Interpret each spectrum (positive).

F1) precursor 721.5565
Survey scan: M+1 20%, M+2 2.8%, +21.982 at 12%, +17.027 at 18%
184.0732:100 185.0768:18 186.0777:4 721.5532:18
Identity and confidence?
Lipid PC 31:0 (C39H78NO8P, [M+H]+); chains and positions are not fixed. What was isolated is the M+1 isotope of that ion. (p = 0.92). tR 7.2 min. Collision energy 23.

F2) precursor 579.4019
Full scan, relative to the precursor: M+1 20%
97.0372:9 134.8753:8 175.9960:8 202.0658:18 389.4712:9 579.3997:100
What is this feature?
The ion is C32H60KO6+. This ion alone may not settle the call. tR 7.3 min. Collision energy 23.

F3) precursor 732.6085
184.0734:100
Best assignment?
The ion is C41H84N2O6P+. What was isolated is the M+1 isotope of that ion. (p = 0.98) The spectrum may be mixed. tR 7.3 min. Collision energy 23.

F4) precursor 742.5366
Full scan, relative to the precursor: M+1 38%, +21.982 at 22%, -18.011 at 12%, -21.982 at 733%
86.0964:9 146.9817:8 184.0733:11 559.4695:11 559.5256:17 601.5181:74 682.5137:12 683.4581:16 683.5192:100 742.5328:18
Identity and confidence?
Ion formula probably C41H77NO8P+. tR 7.3 min. Collision energy 23.

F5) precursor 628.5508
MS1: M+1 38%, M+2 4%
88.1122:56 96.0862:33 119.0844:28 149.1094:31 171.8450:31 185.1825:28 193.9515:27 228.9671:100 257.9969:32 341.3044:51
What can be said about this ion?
Ion formula probably C37H74NO6+. A better scan would help confirm this. Much of the strong signal is not assigned to this ion. tR 7.3 min. Collision energy 23.

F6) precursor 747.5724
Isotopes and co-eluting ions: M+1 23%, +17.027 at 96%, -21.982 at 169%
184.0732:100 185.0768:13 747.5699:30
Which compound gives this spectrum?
Lipid PC 33:1 (C41H80NO8P, [M+H]+); chains and positions are not fixed. What was isolated is the M+1 isotope of that ion. (p = 0.90). tR 7.2 min. Collision energy 23.

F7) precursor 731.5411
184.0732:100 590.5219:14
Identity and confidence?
The ion is C40H77NO8P+. Likely class: Glycerophospholipids. What was isolated is the M+1 isotope of that ion. (p = 0.97) The spectrum may be mixed. tR 7.3 min. Collision energy 23.

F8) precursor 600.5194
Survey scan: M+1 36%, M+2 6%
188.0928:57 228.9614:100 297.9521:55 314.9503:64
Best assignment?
Reads as inorganic or metal-containing ion. (p = 0.65). tR 7.3 min. Collision energy 23.

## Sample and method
Organism: Homo sapiens
Acquired on: Thermo Orbitrap Exploris 240
Sample metadata: time: 24 hours post infection; material: cultured fibroblast cells; strain: HFF-hTERT fibroblasts; treatment: mock infection; infection status: Uninfected; sample source: Primary human fibroblast cells (HFF)
Dataset: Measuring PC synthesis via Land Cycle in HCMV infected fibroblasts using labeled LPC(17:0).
